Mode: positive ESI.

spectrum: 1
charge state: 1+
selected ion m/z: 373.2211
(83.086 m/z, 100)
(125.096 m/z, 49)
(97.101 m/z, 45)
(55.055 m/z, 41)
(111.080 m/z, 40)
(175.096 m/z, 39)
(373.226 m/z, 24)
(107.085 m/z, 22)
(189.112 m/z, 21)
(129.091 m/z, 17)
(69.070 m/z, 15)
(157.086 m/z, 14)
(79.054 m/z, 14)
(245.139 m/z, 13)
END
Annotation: Tentative composition C19H33O7+. Observed at 4.1 min.
Peak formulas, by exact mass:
- m/z 55.055 C4H7+
- m/z 69.070 C5H9+
- m/z 79.054 C6H7+
- m/z 83.086 C6H11+
- m/z 97.101 C7H13+
- m/z 107.085 C8H11+
- m/z 111.080 C7H11O+
- m/z 125.096 C8H13O+
- m/z 129.091 C7H13O2+
- m/z 157.086 C8H13O3+
- m/z 175.096 C8H15O4+
- m/z 189.112 C9H17O4+
- m/z 245.139 C12H21O5+
- m/z 373.226 precursor

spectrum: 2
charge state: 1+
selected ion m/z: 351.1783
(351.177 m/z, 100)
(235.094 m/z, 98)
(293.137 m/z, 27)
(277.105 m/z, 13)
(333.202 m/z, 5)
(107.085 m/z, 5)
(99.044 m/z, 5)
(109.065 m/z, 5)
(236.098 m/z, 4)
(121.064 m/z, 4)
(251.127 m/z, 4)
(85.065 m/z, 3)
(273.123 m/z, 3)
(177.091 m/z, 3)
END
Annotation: Ion C17H28NaO6+, likely [M+Na]+ of C17H28O6; structure open. Observed at 3.6 min.
Peak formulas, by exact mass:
- m/z 99.044 C5H7O2+
- m/z 107.085 C8H11+
- m/z 109.065 C7H9O+
- m/z 121.064 C8H9O+
- m/z 235.094 C11H16NaO4+
- m/z 251.127 C14H19O4+
- m/z 277.105 C13H18NaO5+ (loss of C4H10O)
- m/z 293.137 C14H22NaO5+ (loss of C3H6O)
- m/z 351.177 precursor

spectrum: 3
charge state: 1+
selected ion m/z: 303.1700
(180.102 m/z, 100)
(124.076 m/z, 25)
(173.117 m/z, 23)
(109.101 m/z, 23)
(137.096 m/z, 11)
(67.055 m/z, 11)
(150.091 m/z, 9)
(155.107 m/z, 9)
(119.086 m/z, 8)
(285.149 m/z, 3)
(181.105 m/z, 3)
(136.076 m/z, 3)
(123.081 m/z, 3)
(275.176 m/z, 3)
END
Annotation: Tentative composition C17H23N2O3+. Observed at 3.7 min.
Peak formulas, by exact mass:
- m/z 67.055 C5H7+
- m/z 109.101 C8H13+
- m/z 119.086 C9H11+
- m/z 124.076 C7H10NO+
- m/z 137.096 C9H13O+
- m/z 150.091 C9H12NO+
- m/z 155.107 C9H15O2+
- m/z 173.117 C9H17O3+
- m/z 180.102 C10H14NO2+

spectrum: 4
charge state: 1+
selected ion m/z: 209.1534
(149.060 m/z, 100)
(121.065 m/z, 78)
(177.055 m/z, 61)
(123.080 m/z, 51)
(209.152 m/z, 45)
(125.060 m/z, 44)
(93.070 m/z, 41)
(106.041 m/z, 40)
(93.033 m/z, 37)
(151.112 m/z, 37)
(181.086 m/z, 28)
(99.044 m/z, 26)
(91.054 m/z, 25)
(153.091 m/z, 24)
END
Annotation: Ion C13H21O2+, likely [M+H]+ of C13H20O2; structure open. Observed at 3.6 min.
Peak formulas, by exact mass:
- m/z 91.054 C7H7+
- m/z 93.033 C6H5O+
- m/z 93.070 C7H9+
- m/z 99.044 C5H7O2+
- m/z 106.041 C7H6O+•
- m/z 121.065 C8H9O+ (loss of C5H12O)
- m/z 123.080 C8H11O+ (loss of C5H10O)
- m/z 125.060 C7H9O2+ (loss of C6H12)
- m/z 151.112 C10H15O+ (loss of C3H6O)
- m/z 153.091 C9H13O2+ (loss of C4H8)
- m/z 209.152 precursor

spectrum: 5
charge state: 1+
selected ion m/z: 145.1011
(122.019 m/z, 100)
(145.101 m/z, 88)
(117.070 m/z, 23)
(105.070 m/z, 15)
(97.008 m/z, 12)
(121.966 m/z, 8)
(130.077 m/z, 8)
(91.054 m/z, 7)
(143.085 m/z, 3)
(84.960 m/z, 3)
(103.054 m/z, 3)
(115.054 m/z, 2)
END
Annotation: Ion formula C11H13+; adduct and structure open. Observed at 4.1 min.

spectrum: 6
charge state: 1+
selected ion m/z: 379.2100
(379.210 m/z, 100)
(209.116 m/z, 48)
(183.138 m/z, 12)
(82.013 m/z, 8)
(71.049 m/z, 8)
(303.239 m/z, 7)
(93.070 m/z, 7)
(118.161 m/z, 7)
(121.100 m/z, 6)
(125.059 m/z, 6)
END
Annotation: Small ions: 93.070 C7H9+, 71.049 C4H7O+. Observed at 3.6 min.

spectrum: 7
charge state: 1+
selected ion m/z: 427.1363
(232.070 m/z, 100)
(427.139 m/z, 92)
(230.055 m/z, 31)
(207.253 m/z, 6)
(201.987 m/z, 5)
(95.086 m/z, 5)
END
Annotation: Tentative formulas, best first: C21H24NaO8+ 0.18. Observed at 3.5 min.

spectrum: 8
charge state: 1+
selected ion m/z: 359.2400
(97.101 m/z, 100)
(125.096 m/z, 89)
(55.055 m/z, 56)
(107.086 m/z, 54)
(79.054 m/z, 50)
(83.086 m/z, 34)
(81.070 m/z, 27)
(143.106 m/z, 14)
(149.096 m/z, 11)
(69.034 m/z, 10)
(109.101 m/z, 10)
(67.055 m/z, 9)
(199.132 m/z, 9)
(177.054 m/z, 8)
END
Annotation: Small ions: 149.096 C10H13O+, 143.106 C8H15O2+, 125.096 C8H13O+, 109.101 C8H13+, 107.086 C8H11+, 97.101 C7H13+, 83.086 C6H11+, 81.070 C6H9+, 79.054 C6H7+, 69.034 C4H5O+, 67.055 C5H7+, 55.055 C4H7+. Tentative formulas, best first: C17H36NaO6+ 0.11. Observed at 4.2 min.

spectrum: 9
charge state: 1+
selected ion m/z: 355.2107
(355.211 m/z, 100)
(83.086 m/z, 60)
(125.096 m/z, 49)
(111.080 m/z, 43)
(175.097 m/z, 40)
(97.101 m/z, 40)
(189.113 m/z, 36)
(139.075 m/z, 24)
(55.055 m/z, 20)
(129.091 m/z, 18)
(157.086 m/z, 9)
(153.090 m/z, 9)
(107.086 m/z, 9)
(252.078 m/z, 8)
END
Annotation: Tentative composition C19H31O6+. Observed at 4.1 min.
Peak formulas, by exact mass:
- m/z 55.055 C4H7+
- m/z 83.086 C6H11+
- m/z 97.101 C7H13+
- m/z 107.086 C8H11+
- m/z 111.080 C7H11O+
- m/z 125.096 C8H13O+
- m/z 129.091 C7H13O2+
- m/z 139.075 C8H11O2+
- m/z 153.090 C9H13O2+
- m/z 157.086 C8H13O3+
- m/z 175.097 C8H15O4+
- m/z 189.113 C9H17O4+
- m/z 355.211 precursor

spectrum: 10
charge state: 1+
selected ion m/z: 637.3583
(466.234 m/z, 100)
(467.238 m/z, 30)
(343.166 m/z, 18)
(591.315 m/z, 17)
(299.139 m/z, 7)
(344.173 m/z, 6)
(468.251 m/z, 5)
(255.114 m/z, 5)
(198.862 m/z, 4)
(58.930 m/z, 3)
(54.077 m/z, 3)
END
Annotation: Tentative composition C35H49N4O7+. Observed at 3.9 min.
Peak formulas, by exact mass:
- m/z 299.139 C17H19N2O3+
- m/z 343.166 C19H23N2O4+
- m/z 466.234 C26H32N3O5+
- m/z 591.315 C33H43N4O6+ (loss of C2H6O)

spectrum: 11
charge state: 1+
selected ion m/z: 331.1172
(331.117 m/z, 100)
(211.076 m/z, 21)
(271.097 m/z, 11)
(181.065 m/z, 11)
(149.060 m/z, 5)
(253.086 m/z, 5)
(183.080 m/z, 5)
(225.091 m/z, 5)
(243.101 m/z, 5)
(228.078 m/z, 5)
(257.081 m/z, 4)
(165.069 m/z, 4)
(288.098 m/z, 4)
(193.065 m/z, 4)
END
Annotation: Tentative composition C18H19O6+. Observed at 4.3 min.
Candidates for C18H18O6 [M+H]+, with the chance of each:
- COc1c2c(c(C=O)c3c(COC(C)=O)coc13)C(C)C(O)C=C2, p=15%
- COc1cc(O)c2c(c1)C(=O)C1C(OC(C)=O)C=C(C)CC1C2=O, p=4%
- not listed, p=81%
Peak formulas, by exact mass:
- m/z 149.060 C9H9O2+
- m/z 165.069 C13H9+
- m/z 181.065 C13H9O+
- m/z 183.080 C13H11O+
- m/z 193.065 C14H9O+
- m/z 211.076 C14H11O2+
- m/z 225.091 C15H13O2+
- m/z 228.078 C14H12O3+•
- m/z 243.101 C15H15O3+ (loss of C3H4O3)
- m/z 253.086 C16H13O3+ (loss of C2H6O3)
- m/z 257.081 C15H13O4+ (loss of C3H6O2)
- m/z 271.097 C16H15O4+ (loss of C2H4O2)
- m/z 288.098 C16H16O5+•
- m/z 331.117 precursor

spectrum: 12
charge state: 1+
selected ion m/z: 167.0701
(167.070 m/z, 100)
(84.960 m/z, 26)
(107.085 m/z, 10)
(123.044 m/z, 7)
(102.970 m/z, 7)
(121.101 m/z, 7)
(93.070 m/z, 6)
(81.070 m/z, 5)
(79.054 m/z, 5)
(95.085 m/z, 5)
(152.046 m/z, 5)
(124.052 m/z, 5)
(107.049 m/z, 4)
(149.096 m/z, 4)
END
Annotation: Mass differences fit C2H4O2 to 107.049, C2H2O3 to 93.070, C3H2O3 to 81.070. Small ions: 123.044 C7H7O2+, 107.085 C8H11+, 107.049 C7H7O+, 95.085 C7H11+, 93.070 C7H9+, 81.070 C6H9+, 79.054 C6H7+. Observed at 3.5 min.

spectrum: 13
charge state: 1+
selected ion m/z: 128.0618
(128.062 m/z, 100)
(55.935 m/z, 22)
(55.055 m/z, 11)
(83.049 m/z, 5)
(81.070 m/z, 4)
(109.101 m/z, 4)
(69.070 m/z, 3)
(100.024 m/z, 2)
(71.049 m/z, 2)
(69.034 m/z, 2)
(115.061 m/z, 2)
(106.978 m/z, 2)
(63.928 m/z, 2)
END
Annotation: Not annotated. Observed at 3.9 min.

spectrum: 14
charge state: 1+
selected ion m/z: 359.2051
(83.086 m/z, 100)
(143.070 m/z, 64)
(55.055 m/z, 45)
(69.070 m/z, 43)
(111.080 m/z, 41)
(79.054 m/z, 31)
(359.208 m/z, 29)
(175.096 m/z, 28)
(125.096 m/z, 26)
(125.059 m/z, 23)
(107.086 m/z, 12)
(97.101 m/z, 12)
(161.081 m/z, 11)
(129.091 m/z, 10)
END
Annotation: Tentative composition C18H31O7+. Observed at 3.9 min.
Candidates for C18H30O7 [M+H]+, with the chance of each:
- 9-[(8-carboxyoctanoyl)oxy]-9-oxononanoic acid, O=C(O)CCCCCCCC(=O)OC(=O)CCCCCCCC(=O)O, p=16%
- not listed, p=84%
Peak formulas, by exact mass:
- m/z 55.055 C4H7+
- m/z 69.070 C5H9+
- m/z 79.054 C6H7+
- m/z 83.086 C6H11+
- m/z 97.101 C7H13+
- m/z 107.086 C8H11+
- m/z 111.080 C7H11O+
- m/z 125.059 C7H9O2+
- m/z 125.096 C8H13O+
- m/z 129.091 C7H13O2+
- m/z 143.070 C7H11O3+
- m/z 161.081 C7H13O4+
- m/z 175.096 C8H15O4+
- m/z 359.208 precursor

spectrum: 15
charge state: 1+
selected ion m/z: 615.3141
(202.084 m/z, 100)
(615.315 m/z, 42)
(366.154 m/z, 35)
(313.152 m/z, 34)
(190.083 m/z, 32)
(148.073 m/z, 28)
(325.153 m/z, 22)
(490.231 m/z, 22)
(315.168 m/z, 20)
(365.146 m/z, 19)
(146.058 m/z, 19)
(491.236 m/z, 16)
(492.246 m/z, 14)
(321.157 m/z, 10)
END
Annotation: Tentatively Urobilinogen, CCC1=C(C)C(Cc2[nH]c(Cc3[nH]c(CC4NC(=O)C(C)=C4CC)c(C)c3CCC(=O)O)c(CCC(=O)O)c2C)NC1=O (C33H44N4O6, [M+Na]+). Likely class: Tetrapyrroles and derivatives. Observed at 3.8 min.
Candidates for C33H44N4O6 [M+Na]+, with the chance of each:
- Urobilinogen, CCC1=C(C)C(Cc2[nH]c(Cc3[nH]c(CC4NC(=O)C(C)=C4CC)c(C)c3CCC(=O)O)c(CCC(=O)O)c2C)NC1=O, p=64%
- CCC1=C(C)C(Cc2[nH]c(Cc3[nH]c(CC4NC(=O)C(CC)=C4C)c(C)c3CCC(=O)O)c(CCC(=O)O)c2C)NC1=O, p=4%
- not listed, p=32%
Peak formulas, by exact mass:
- m/z 146.058 C7H9NNaO+
- m/z 148.073 C7H11NNaO+
- m/z 190.083 C9H13NNaO2+
- m/z 202.084 C10H13NNaO2+
- m/z 315.168 C16H24N2NaO3+
- m/z 321.157 C18H22N2NaO2+
- m/z 325.153 C17H22N2NaO3+
- m/z 492.246 C26H35N3NaO5+
- m/z 615.315 precursor

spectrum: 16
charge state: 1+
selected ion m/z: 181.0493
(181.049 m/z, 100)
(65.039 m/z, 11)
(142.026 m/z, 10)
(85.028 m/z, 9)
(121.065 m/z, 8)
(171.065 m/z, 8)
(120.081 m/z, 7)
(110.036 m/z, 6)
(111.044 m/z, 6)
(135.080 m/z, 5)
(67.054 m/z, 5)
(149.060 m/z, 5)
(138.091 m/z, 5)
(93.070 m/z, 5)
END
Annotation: Tentative formulas, best first: C9H9O4+ 0.76. Assuming C9H9O4+: peaks explained: 111.044 C6H7O2+, 93.070 C7H9+, 85.028 C4H5O2+, 67.054 C5H7+, 65.039 C5H5+. Observed at 3.8 min.

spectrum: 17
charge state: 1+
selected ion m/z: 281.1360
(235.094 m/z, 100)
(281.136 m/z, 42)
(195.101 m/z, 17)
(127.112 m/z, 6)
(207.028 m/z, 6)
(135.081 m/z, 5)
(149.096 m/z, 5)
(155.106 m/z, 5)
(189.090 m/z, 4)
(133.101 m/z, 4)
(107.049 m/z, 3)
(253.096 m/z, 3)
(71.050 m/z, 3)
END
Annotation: Mass differences fit C2H6O to 235.094. Small ions: 127.112 C8H15O+. Tentative formulas, best first: C13H22NaO5+ 0.09. Observed at 3.9 min.

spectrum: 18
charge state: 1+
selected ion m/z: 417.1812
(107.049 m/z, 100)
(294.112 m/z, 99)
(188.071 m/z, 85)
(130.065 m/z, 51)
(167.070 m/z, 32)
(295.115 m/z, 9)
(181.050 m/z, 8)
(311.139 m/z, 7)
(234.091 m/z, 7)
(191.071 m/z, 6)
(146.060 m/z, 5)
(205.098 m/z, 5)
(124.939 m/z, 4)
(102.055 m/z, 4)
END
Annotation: Ion C25H25N2O4+, likely [M+H]+ of C25H24N2O4; structure open. A better scan would help confirm this. Observed at 3.6 min.
Peak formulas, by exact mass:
- m/z 107.049 C7H7O+
- m/z 130.065 C9H8N+
- m/z 146.060 C9H8NO+
- m/z 167.070 C9H11O3+
- m/z 181.050 C9H9O4+
- m/z 188.071 C11H10NO2+
- m/z 191.071 C11H11O3+
- m/z 205.098 C11H13N2O2+
- m/z 234.091 C16H12NO+
- m/z 294.112 C18H16NO3+
- m/z 311.139 C18H19N2O3+

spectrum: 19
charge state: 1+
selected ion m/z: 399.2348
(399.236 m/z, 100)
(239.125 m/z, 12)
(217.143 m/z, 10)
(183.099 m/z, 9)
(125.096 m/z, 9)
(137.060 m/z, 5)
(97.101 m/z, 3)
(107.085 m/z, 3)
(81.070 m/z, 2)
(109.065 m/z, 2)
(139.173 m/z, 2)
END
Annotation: Tentative composition C19H36NaO7+. Observed at 4.2 min.
Peak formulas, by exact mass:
- m/z 81.070 C6H9+
- m/z 97.101 C7H13+
- m/z 107.085 C8H11+
- m/z 109.065 C7H9O+
- m/z 125.096 C8H13O+
- m/z 137.060 C8H9O2+
- m/z 183.099 C8H16NaO3+
- m/z 217.143 C11H21O4+
- m/z 239.125 C11H20NaO4+
- m/z 399.236 precursor

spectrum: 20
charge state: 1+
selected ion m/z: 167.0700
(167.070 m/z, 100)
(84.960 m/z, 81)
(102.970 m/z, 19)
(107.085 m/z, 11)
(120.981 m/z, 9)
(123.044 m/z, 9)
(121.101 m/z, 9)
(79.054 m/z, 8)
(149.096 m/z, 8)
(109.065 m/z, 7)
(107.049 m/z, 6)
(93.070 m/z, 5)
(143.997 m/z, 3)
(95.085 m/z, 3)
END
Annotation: Ion C9H11O3+, likely [M+H]+ of C9H10O3; structure open. Observed at 4.1 min.

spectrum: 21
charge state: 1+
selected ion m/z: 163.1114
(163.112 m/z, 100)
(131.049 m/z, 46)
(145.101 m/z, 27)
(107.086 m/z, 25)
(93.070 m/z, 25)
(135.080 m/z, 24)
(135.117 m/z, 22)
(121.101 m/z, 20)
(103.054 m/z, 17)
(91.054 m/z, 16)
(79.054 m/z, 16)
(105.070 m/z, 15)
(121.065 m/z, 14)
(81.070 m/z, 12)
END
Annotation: Ion formula C11H15O+; adduct and structure open. Observed at 3.5 min.
Peak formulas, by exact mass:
- m/z 79.054 C6H7+ (loss of C5H8O)
- m/z 81.070 C6H9+ (loss of C5H6O)
- m/z 91.054 C7H7+ (loss of C4H8O)
- m/z 93.070 C7H9+ (loss of C4H6O)
- m/z 103.054 C8H7+ (loss of C3H8O)
- m/z 105.070 C8H9+ (loss of C3H6O)
- m/z 107.086 C8H11+ (loss of C3H4O)
- m/z 121.065 C8H9O+ (loss of C3H6)
- m/z 121.101 C9H13+ (loss of C2H2O)
- m/z 135.080 C9H11O+ (loss of C2H4)
- m/z 135.117 C10H15+ (loss of CO)
- m/z 145.101 C11H13+ (loss of H2O)
- m/z 163.112 precursor

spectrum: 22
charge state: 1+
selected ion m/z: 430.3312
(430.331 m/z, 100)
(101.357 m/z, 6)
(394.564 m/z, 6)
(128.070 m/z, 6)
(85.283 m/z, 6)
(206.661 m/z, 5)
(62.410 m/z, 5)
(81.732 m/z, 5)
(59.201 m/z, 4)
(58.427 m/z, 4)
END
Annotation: Ion formula C27H44NO3+; adduct and structure open. A better scan would help confirm this. Observed at 3.8 min.

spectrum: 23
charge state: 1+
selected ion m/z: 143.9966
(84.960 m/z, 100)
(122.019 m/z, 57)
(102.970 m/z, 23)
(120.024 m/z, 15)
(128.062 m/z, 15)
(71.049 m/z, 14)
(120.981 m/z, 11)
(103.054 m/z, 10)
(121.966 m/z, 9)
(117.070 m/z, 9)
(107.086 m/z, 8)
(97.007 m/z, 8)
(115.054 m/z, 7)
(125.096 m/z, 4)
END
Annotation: No annotation. Observed at 4.3 min.

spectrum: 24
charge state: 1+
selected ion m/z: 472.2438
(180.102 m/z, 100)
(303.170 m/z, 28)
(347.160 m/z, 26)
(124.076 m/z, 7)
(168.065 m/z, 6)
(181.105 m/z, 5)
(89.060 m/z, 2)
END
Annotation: Small ions: 168.065 C8H10NO3+, 124.076 C7H10NO+. Tentative formulas, best first: C25H34N3O6+ 0.43. Observed at 3.8 min.

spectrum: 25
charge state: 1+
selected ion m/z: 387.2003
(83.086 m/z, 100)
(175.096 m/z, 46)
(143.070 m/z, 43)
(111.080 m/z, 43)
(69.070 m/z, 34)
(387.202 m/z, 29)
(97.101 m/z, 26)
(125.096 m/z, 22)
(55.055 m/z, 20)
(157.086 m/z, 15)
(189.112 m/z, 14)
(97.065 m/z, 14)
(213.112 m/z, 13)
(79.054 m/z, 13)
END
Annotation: Tentative composition C19H31O8+. Observed at 4.1 min.
Peak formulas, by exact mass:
- m/z 55.055 C4H7+
- m/z 69.070 C5H9+
- m/z 79.054 C6H7+
- m/z 83.086 C6H11+
- m/z 97.065 C6H9O+
- m/z 97.101 C7H13+
- m/z 111.080 C7H11O+
- m/z 125.096 C8H13O+
- m/z 143.070 C7H11O3+
- m/z 157.086 C8H13O3+
- m/z 175.096 C8H15O4+
- m/z 189.112 C9H17O4+
- m/z 213.112 C11H17O4+
- m/z 387.202 precursor

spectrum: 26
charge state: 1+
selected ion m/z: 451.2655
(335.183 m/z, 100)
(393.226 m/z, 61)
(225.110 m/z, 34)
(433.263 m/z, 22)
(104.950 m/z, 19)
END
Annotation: Tentative formulas, best first: C23H40NaO7+ 0.38. Observed at 4.1 min.

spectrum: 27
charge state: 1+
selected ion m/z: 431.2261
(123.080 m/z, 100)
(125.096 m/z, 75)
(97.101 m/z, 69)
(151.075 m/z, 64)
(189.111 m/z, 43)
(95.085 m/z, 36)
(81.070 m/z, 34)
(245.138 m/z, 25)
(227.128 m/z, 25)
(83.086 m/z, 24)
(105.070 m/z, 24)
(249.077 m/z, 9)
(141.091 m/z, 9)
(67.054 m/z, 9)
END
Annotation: Tentative composition C21H35O9+. Observed at 4.0 min.
Peak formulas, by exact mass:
- m/z 67.054 C5H7+
- m/z 81.070 C6H9+
- m/z 83.086 C6H11+
- m/z 95.085 C7H11+
- m/z 97.101 C7H13+
- m/z 105.070 C8H9+
- m/z 123.080 C8H11O+
- m/z 125.096 C8H13O+
- m/z 141.091 C8H13O2+
- m/z 151.075 C9H11O2+
- m/z 189.111 C9H17O4+
- m/z 227.128 C12H19O4+
- m/z 245.138 C12H21O5+

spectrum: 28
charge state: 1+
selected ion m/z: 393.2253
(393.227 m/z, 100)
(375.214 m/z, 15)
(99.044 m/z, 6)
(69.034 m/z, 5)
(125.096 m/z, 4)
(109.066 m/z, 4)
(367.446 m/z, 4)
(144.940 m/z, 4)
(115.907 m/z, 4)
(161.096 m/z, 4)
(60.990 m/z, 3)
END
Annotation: Tentative composition C22H33O6+. A better scan would help confirm this. Observed at 3.9 min.

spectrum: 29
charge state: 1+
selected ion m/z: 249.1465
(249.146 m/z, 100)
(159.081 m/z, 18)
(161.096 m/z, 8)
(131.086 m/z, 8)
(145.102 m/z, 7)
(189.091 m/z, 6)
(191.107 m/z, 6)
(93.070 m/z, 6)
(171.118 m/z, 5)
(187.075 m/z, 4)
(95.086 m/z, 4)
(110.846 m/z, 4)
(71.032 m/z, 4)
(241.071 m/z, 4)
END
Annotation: Small ions: 95.086 C7H11+, 93.070 C7H9+. Observed at 3.5 min.

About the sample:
Sample origin: Homo sapiens
Mass spectrometer: Q Exactive
Preparation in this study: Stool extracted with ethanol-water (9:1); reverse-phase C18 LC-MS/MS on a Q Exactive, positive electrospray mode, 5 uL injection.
Material: stool
Method: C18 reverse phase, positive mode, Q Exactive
Treatment: sleep restriction/sleep loss
Extract: ethanol-water (9:1)
Time: visit 1
Project: ONR Primary - Stool
